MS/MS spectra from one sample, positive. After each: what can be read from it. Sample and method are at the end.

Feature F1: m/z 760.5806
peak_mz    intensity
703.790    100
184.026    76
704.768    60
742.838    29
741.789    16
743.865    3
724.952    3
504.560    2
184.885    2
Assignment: Best ion formula, uncertain: C42H83NO8P+. Some main peaks are unassigned, so the spectrum may be mixed. RT = 69.8 min

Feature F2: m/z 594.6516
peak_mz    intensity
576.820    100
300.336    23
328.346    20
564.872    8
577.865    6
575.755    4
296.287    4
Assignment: Best ion formula, uncertain: C40H84NO+. RT = 70.0 min

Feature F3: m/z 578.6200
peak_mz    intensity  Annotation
578.621    100        C39H80NO+ precursor
95.085     2          C7H11+
109.101    1          C8H13+
97.101     1          C7H13+
265.252    1          C18H33O+
239.237    1          C16H31O+
121.101    1          C9H13+
123.117    1          C9H15+
300.326    1          C19H42NO+
135.116    1          C10H15+
Assignment: Ion C39H80NO+, likely [M+H]+ of C39H79NO; structure open. RT = 70.1 min.
Structure candidates for C39H79NO [M+H]+, most likely first: 0.18 nonatriacontanamide, CCCCCCCCCCCCCCCCCCCCCCCCCCCCCCCCCCCCCCC(N)=O; 0.82 something else

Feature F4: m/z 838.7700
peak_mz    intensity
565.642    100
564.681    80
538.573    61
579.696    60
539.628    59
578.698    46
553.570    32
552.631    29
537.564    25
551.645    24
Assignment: Best ion formula, uncertain: C52H102NO6+. What was isolated is the M+2 isotope of that ion. RT = 71.1 min

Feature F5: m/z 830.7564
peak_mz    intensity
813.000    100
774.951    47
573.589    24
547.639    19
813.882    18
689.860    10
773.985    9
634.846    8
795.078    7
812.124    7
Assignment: Best ion formula, uncertain: C53H100NO5+. RT = 71.3 min

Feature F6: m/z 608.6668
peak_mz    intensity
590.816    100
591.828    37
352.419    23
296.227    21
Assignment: Reads as inorganic or metal-containing ion. This scan alone may not settle the call. RT = 71.3 min

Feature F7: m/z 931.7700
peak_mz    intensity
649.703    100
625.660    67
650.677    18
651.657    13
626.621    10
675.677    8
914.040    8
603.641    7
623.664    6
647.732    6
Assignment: The ion is C59H104NaO6+. This scan alone may not settle the call. RT = 71.4 min

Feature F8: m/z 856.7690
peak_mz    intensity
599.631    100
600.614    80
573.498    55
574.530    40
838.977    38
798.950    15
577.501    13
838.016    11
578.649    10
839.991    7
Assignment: Best ion formula, uncertain: C55H102NO5+. This scan alone may not settle the call. RT = 71.4 min

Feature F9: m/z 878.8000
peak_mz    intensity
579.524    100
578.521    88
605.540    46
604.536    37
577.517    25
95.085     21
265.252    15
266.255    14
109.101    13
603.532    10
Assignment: Best ion formula, uncertain: C55H106NO6+. What was isolated is the M+2 isotope of that ion. RT = 71.4 min

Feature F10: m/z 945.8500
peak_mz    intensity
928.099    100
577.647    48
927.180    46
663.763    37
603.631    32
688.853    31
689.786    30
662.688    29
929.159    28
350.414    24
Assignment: Best ion formula, uncertain: C59H113N2O6+. This ion alone may not settle the call. RT = 71.6 min

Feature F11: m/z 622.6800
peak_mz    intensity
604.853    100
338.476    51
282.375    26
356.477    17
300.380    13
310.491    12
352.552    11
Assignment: Best ion formula, uncertain: C42H88NO+. This scan alone may not settle the call. RT = 71.7 min

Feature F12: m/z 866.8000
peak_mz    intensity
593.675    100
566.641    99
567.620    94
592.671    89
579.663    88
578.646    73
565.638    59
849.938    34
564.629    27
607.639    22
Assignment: Best ion formula, uncertain: C54H106NO6+. What was isolated is the M+2 isotope of that ion. RT = 71.8 min

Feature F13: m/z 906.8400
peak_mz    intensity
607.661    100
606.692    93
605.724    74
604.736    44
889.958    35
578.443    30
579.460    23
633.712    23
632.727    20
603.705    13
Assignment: Best ion formula, uncertain: C57H112NO6+. This scan alone may not settle the call. RT = 72.1 min

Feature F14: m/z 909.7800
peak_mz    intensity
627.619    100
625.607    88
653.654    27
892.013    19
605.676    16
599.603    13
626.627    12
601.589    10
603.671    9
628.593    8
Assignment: Best ion formula, uncertain: C57H106NaO6+. This ion alone may not settle the call. RT = 72.4 min

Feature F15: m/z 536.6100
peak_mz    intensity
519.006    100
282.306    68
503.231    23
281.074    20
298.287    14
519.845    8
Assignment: Best ion formula, uncertain: C37H78N+. RT = 72.5 min

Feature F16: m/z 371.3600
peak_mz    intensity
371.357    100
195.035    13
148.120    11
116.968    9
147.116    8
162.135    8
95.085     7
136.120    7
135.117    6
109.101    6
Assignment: Low-mass fragments fit 147.116 C11H15+, 135.117 C10H15+, 109.101 C8H13+, 95.085 C7H11+. RT = 72.7 min

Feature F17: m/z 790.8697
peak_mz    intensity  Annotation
790.872    100        C54H112NO+ precursor
534.597    13         C37H76N+
535.599    4
772.862    4          C54H110N+ (loss of H2O)
773.865    2
538.590    1          C36H76NO+
520.580    1          C36H74N+
296.331    1          C20H42N+
562.628    1          C39H80N+
506.565    1
Assignment: [M+H]+ of C54H111NO; a weak lead is N,N-dioctadecyloctadecan-1-amine oxide, CCCCCCCCCCCCCCCCCC[N+]([O-])(CCCCCCCCCCCCCCCCCC)CCCCCCCCCCCCCCCCCC or something close to it. RT = 72.8 min.
Structure candidates for C54H111NO [M+H]+, most likely first: 0.60 N,N-dioctadecyloctadecan-1-amine oxide, CCCCCCCCCCCCCCCCCC[N+]([O-])(CCCCCCCCCCCCCCCCCC)CCCCCCCCCCCCCCCCCC; 0.40 something else

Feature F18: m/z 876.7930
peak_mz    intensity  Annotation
577.650    100
603.677    49         C43H87+
859.993    16
605.685    9
575.674    8
576.865    4
578.587    4
579.727    3
551.723    3
859.042    3
Assignment: Best ion formula, uncertain: C55H106NO6+. RT = 72.8 min

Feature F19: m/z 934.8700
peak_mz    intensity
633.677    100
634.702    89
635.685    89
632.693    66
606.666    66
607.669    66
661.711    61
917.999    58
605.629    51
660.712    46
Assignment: Best ion formula, uncertain: C59H114NO6+. What was isolated is the M+2 isotope of that ion. RT = 72.9 min

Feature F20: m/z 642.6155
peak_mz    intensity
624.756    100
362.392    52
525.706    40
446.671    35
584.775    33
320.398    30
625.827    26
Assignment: Best ion formula, uncertain: C43H80NO2+. RT = 73.5 min

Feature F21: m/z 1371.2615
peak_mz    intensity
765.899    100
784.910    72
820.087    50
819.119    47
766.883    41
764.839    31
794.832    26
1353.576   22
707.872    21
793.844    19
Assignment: Best ion formula, uncertain: C94H164NO4+. This ion alone may not settle the call. Some main peaks are unassigned, so the spectrum may be mixed. RT = 73.6 min

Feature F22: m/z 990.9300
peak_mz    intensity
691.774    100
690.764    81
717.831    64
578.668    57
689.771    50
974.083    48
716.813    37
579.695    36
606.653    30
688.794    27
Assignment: Best ion formula, uncertain: C63H122NO6+. What was isolated is the M+2 isotope of that ion. RT = 73.8 min

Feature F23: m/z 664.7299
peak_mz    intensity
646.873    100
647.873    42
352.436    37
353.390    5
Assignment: Reads as inorganic or metal-containing ion. RT = 74.2 min

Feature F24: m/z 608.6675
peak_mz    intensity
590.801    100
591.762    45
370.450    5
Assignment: Best ion formula, uncertain: C41H86NO+. RT = 74.4 min

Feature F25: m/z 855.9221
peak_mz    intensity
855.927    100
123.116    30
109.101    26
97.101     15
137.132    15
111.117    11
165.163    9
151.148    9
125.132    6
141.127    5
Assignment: Low-mass fragments fit 165.163 C12H21+, 151.148 C11H19+, 137.132 C10H17+, 125.132 C9H17+, 123.116 C9H15+, 111.117 C8H15+, 109.101 C8H13+, 97.101 C7H13+. RT = 74.8 min

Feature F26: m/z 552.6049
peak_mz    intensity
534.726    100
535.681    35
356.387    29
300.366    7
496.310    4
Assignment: Best ion formula, uncertain: C37H78NO+. RT = 74.9 min

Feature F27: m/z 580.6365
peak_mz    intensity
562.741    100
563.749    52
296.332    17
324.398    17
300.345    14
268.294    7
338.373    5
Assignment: Best ion formula, uncertain: C39H82NO+. This scan alone may not settle the call. RT = 75.0 min

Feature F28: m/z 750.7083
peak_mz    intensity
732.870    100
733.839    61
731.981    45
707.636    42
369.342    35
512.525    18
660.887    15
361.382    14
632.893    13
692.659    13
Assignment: Best ion formula, uncertain: C51H92NO2+. RT = 75.1 min

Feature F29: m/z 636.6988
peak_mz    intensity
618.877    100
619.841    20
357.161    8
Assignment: Best ion formula, uncertain: C43H90NO+. RT = 75.1 min

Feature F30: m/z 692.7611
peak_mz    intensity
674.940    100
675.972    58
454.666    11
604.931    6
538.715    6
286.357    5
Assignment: Reads as inorganic or metal-containing ion. This scan alone may not settle the call. RT = 75.4 min

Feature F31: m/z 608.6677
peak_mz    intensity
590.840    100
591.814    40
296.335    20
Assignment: Best ion formula, uncertain: C41H86NO+. RT = 75.5 min

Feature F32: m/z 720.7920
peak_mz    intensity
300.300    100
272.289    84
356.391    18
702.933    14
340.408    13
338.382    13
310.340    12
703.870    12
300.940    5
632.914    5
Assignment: Best ion formula, uncertain: C49H102NO+. This scan alone may not settle the call. Some main peaks are unassigned, so the spectrum may be mixed. RT = 75.9 min

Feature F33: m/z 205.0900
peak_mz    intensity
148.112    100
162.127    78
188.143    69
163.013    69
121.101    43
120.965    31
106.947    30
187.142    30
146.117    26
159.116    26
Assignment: Unknown. RT = 76.6 min

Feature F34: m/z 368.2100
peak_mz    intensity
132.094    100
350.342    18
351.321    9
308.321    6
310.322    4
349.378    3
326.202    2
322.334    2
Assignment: Ranked ion formulas (unconfirmed): C25H26N3+, score 0.27. RT = 76.8 min

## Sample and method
Organism or sample type: Homo sapiens
Acquired on: LTQ Orbitrap Velos
Material: primary human airway epithelial cells
Time: 48 h
Treatment: mock infection
Method: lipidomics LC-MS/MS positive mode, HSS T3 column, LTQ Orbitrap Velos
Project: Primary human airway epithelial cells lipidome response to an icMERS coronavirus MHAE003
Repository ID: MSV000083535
